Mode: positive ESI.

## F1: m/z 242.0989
55.0545 4 C4H7+
56.9649 3
57.0700 3 C4H9+
68.0492 3 C4H6N+
69.0697 4 C5H9+
70.0651 44 C4H8N+
72.0807 16 C4H10N+
83.0600 9
84.0441 19 C4H6NO+
84.0806 21 C5H10N+
86.0963 39 C5H12N+
91.0538 3 C7H7+
98.0601 5 C5H8NO+
100.0755 3 C5H10NO+
110.0710 13
112.0365 3 C3H7NNaO2+
126.0547 3 C6H8NO2+
129.0654 5
129.1017 10
131.0012 3
136.9309 4
141.1012 2
149.0119 2
175.1186 4
197.1280 19
224.0893 3 C9H15NNaO4+
225.1232 3
242.0992 100 C9H17NNaO5+ precursor
Call: [M+Na]+ of C9H17NO5; best candidate, uncertain: pantothenic acid, CC(C)(CO)C(O)C(=O)NCCC(=O)O. It comes off at 1.7 min.
Structure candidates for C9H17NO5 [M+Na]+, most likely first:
0.64 pantothenic acid, CC(C)(CO)C(O)C(=O)NCCC(=O)O
0.36 not listed

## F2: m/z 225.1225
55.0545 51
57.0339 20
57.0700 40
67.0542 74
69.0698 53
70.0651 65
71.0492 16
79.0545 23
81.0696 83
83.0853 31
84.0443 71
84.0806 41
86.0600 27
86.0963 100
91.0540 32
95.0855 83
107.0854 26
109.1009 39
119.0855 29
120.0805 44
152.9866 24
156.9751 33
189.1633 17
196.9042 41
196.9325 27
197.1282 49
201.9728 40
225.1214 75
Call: Tentative formulas, best first: C11H17N2O3+ 0.83. If right, neutral C11H16N2O3, [M+H]+. Assuming C11H17N2O3+: fragment formulas: 197.1282 C10H17N2O2+, 120.0805 C8H10N+, 119.0855 C9H11+, 109.1009 C8H13+, 107.0854 C8H11+, 95.0855 C7H11+, 91.0540 C7H7+, 86.0963 C5H12N+, 86.0600 C4H8NO+, 84.0806 C5H10N+, 84.0443 C4H6NO+, 83.0853 C6H11+, 81.0696 C6H9+, 79.0545 C6H7+, 71.0492 C4H7O+, 70.0651 C4H8N+, 69.0698 C5H9+, 67.0542 C5H7+, 57.0700 C4H9+, 57.0339 C3H5O+, 55.0545 C4H7+. Precursor loses CO to 197.1282. It comes off at 1.9 min.

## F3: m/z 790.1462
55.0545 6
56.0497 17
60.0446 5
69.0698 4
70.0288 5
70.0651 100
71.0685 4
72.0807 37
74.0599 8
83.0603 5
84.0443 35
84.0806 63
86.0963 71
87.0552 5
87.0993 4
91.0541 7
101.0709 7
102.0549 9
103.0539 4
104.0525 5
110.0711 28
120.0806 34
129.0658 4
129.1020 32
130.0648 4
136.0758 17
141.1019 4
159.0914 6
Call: By mass alone: 159.0914 C10H11N2+, 136.0758 C8H10NO+, 129.1020 C6H13N2O+, 120.0806 C8H10N+, 110.0711 C5H8N3+, 102.0549 C4H8NO2+, 101.0709 C4H9N2O+, 91.0541 C7H7+, 87.0552 C3H7N2O+, 86.0963 C5H12N+, 84.0806 C5H10N+, 84.0443 C4H6NO+, 74.0599 C3H8NO+, 72.0807 C4H10N+, 70.0651 C4H8N+, 70.0288 C3H4NO+, 56.0497 C3H6N+, 55.0545 C4H7+. Often a marker: 136.0758 (tyrosine immonium), 120.0806 (phenylalanine immonium), 110.0711 (histidine immonium); isomers are possible. It comes off at 2.5 min.

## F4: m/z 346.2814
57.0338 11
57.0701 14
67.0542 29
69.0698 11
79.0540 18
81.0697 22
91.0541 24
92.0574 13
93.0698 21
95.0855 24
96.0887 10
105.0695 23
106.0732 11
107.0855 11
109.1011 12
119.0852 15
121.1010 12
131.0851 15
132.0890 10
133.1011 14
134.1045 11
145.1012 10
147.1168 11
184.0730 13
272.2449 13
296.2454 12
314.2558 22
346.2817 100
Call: Precursor loses CH4O to 314.2558. By mass alone: 145.1012 C11H13+, 133.1011 C10H13+, 131.0851 C10H11+, 121.1010 C9H13+, 119.0852 C9H11+, 109.1011 C8H13+, 107.0855 C8H11+, 105.0695 C8H9+, 95.0855 C7H11+, 93.0698 C7H9+, 91.0541 C7H7+, 81.0697 C6H9+, 79.0540 C6H7+, 69.0698 C5H9+, 67.0542 C5H7+, 57.0701 C4H9+, 57.0338 C3H5O+. Often a marker: 91.0541 (benzyl or tropylium); isomers are possible. It comes off at 3.6 min.

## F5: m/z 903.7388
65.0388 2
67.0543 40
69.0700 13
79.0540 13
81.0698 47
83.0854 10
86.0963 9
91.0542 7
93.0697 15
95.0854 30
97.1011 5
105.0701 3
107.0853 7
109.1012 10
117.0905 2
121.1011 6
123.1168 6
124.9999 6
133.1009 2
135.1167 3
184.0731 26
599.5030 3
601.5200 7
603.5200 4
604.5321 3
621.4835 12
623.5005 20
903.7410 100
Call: By mass alone: 135.1167 C10H15+, 123.1168 C9H15+, 121.1011 C9H13+, 109.1012 C8H13+, 107.0853 C8H11+, 105.0701 C8H9+, 97.1011 C7H13+, 95.0854 C7H11+, 93.0697 C7H9+, 91.0542 C7H7+, 86.0963 C5H12N+, 83.0854 C6H11+, 81.0698 C6H9+, 79.0540 C6H7+, 69.0700 C5H9+, 67.0543 C5H7+. It comes off at 4.0 min.

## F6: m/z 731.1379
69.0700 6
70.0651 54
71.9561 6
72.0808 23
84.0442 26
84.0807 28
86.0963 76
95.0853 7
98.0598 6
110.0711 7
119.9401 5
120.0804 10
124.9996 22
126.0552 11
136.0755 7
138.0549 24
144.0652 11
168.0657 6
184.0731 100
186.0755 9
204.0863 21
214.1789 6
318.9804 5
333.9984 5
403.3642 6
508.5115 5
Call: By mass alone: 168.0657 C8H10NO3+, 144.0652 C6H10NO3+, 138.0549 C7H8NO2+, 136.0755 C8H10NO+, 126.0552 C6H8NO2+, 120.0804 C8H10N+, 110.0711 C5H8N3+, 98.0598 C5H8NO+, 95.0853 C7H11+, 86.0963 C5H12N+, 84.0807 C5H10N+, 84.0442 C4H6NO+, 72.0808 C4H10N+, 70.0651 C4H8N+, 69.0700 C5H9+. Often a marker: 84.0807 (lysine or pipecolate immonium), 84.0442 (glutamate or glutamine fragment), 70.0651 (proline immonium); isomers are possible. It comes off at 5.8 min.

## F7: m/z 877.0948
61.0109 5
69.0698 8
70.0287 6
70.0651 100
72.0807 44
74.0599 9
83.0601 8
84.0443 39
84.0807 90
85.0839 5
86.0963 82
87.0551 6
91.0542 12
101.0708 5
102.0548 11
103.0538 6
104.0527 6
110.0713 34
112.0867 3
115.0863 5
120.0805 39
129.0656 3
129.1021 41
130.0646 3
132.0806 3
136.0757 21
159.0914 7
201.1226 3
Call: By mass alone: 159.0914 C10H11N2+, 136.0757 C8H10NO+, 129.1021 C6H13N2O+, 120.0805 C8H10N+, 115.0863 C5H11N2O+, 110.0713 C5H8N3+, 103.0538 C8H7+, 102.0548 C4H8NO2+, 101.0708 C4H9N2O+, 91.0542 C7H7+, 87.0551 C3H7N2O+, 86.0963 C5H12N+, 84.0807 C5H10N+, 84.0443 C4H6NO+, 83.0601 C4H7N2+, 74.0599 C3H8NO+, 72.0807 C4H10N+, 70.0651 C4H8N+, 70.0287 C3H4NO+, 69.0698 C5H9+. Often a marker: 136.0757 (tyrosine immonium), 120.0805 (phenylalanine immonium), 110.0713 (histidine immonium); isomers are possible. It comes off at 5.9 min.

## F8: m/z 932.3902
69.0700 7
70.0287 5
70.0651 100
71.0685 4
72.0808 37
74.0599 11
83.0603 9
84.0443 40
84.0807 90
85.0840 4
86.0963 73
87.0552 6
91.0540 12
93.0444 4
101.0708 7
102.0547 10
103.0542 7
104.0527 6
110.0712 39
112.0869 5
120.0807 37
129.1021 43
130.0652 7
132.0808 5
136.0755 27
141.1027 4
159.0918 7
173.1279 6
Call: By mass alone: 159.0918 C10H11N2+, 136.0755 C8H10NO+, 130.0652 C9H8N+, 129.1021 C6H13N2O+, 120.0807 C8H10N+, 112.0869 C5H10N3+, 110.0712 C5H8N3+, 103.0542 C8H7+, 102.0547 C4H8NO2+, 101.0708 C4H9N2O+, 91.0540 C7H7+, 87.0552 C3H7N2O+, 86.0963 C5H12N+, 84.0807 C5H10N+, 84.0443 C4H6NO+, 83.0603 C4H7N2+, 74.0599 C3H8NO+, 72.0808 C4H10N+, 70.0651 C4H8N+, 69.0700 C5H9+. Often a marker: 136.0755 (tyrosine immonium), 120.0807 (phenylalanine immonium), 110.0712 (histidine immonium); isomers are possible. It comes off at 6.0 min.

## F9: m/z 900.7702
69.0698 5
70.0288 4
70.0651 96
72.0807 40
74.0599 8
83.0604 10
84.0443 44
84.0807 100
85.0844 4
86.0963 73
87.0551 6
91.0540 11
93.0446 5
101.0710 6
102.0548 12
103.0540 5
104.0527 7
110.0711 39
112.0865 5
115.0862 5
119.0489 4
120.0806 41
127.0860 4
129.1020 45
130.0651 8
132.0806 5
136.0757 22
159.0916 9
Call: By mass alone: 159.0916 C10H11N2+, 136.0757 C8H10NO+, 130.0651 C9H8N+, 129.1020 C6H13N2O+, 120.0806 C8H10N+, 110.0711 C5H8N3+, 103.0540 C8H7+, 102.0548 C4H8NO2+, 101.0710 C4H9N2O+, 91.0540 C7H7+, 87.0551 C3H7N2O+, 86.0963 C5H12N+, 84.0807 C5H10N+, 84.0443 C4H6NO+, 83.0604 C4H7N2+, 74.0599 C3H8NO+, 72.0807 C4H10N+, 70.0651 C4H8N+, 69.0698 C5H9+. Often a marker: 136.0757 (tyrosine immonium), 120.0806 (phenylalanine immonium), 110.0711 (histidine immonium); isomers are possible. It comes off at 6.0 min.

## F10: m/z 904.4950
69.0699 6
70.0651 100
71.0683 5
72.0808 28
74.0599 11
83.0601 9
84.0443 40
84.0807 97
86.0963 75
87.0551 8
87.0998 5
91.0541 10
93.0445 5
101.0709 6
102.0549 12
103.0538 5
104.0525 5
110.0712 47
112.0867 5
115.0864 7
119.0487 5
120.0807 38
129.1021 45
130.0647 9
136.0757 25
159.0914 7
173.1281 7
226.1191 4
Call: By mass alone: 173.1281 C8H17N2O2+, 159.0914 C10H11N2+, 136.0757 C8H10NO+, 130.0647 C9H8N+, 129.1021 C6H13N2O+, 120.0807 C8H10N+, 115.0864 C5H11N2O+, 110.0712 C5H8N3+, 103.0538 C8H7+, 102.0549 C4H8NO2+, 101.0709 C4H9N2O+, 93.0445 C5H5N2+, 91.0541 C7H7+, 87.0551 C3H7N2O+, 86.0963 C5H12N+, 84.0807 C5H10N+, 84.0443 C4H6NO+, 83.0601 C4H7N2+, 74.0599 C3H8NO+, 72.0808 C4H10N+, 70.0651 C4H8N+, 69.0699 C5H9+. Often a marker: 136.0757 (tyrosine immonium), 120.0807 (phenylalanine immonium), 110.0712 (histidine immonium); isomers are possible. It comes off at 6.1 min.

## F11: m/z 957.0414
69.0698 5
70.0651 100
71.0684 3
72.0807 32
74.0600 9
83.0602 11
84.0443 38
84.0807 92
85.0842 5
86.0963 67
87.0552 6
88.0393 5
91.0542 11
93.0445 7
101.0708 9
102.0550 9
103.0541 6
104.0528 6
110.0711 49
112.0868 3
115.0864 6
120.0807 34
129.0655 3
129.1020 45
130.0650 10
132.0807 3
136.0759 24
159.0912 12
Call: By mass alone: 159.0912 C10H11N2+, 136.0759 C8H10NO+, 130.0650 C9H8N+, 129.1020 C6H13N2O+, 120.0807 C8H10N+, 115.0864 C5H11N2O+, 110.0711 C5H8N3+, 103.0541 C8H7+, 102.0550 C4H8NO2+, 101.0708 C4H9N2O+, 93.0445 C5H5N2+, 91.0542 C7H7+, 88.0393 C3H6NO2+, 87.0552 C3H7N2O+, 86.0963 C5H12N+, 84.0807 C5H10N+, 84.0443 C4H6NO+, 83.0602 C4H7N2+, 74.0600 C3H8NO+, 72.0807 C4H10N+, 70.0651 C4H8N+. Often a marker: 136.0759 (tyrosine immonium), 120.0807 (phenylalanine immonium), 110.0711 (histidine immonium); isomers are possible. It comes off at 6.1 min.

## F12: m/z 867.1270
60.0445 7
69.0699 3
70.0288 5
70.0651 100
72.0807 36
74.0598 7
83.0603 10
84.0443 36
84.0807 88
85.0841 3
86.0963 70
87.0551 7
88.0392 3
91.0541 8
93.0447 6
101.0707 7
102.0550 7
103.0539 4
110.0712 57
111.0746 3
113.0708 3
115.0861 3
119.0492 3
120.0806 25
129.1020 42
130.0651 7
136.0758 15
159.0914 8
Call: By mass alone: 159.0914 C10H11N2+, 136.0758 C8H10NO+, 130.0651 C9H8N+, 129.1020 C6H13N2O+, 120.0806 C8H10N+, 110.0712 C5H8N3+, 102.0550 C4H8NO2+, 101.0707 C4H9N2O+, 93.0447 C5H5N2+, 91.0541 C7H7+, 87.0551 C3H7N2O+, 86.0963 C5H12N+, 84.0807 C5H10N+, 84.0443 C4H6NO+, 83.0603 C4H7N2+, 74.0598 C3H8NO+, 72.0807 C4H10N+, 70.0651 C4H8N+, 60.0445 C2H6NO+. Often a marker: 136.0758 (tyrosine immonium), 120.0806 (phenylalanine immonium), 110.0712 (histidine immonium); isomers are possible. It comes off at 6.1 min.

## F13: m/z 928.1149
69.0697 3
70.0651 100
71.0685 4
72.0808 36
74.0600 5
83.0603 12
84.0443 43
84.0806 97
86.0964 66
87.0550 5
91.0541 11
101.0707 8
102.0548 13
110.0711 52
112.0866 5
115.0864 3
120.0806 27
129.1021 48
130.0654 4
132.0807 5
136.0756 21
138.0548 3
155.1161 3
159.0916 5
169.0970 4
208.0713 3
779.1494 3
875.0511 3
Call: By mass alone: 159.0916 C10H11N2+, 136.0756 C8H10NO+, 132.0807 C9H10N+, 129.1021 C6H13N2O+, 120.0806 C8H10N+, 110.0711 C5H8N3+, 102.0548 C4H8NO2+, 101.0707 C4H9N2O+, 91.0541 C7H7+, 87.0550 C3H7N2O+, 86.0964 C5H12N+, 84.0806 C5H10N+, 84.0443 C4H6NO+, 83.0603 C4H7N2+, 72.0808 C4H10N+, 70.0651 C4H8N+. Often a marker: 136.0756 (tyrosine immonium), 120.0806 (phenylalanine immonium), 110.0711 (histidine immonium); isomers are possible. It comes off at 6.2 min.

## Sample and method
Source: Mus musculus
MS platform: Q Exactive
Material: small intestine tissue
Distance from anus: 25 cm
Treatment: uninfected control
Time: 12 days post infection
Health: healthy
Setting: jejunum
Method: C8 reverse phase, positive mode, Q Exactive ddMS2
Dataset: Mice GIMap Small-Intestine Positive
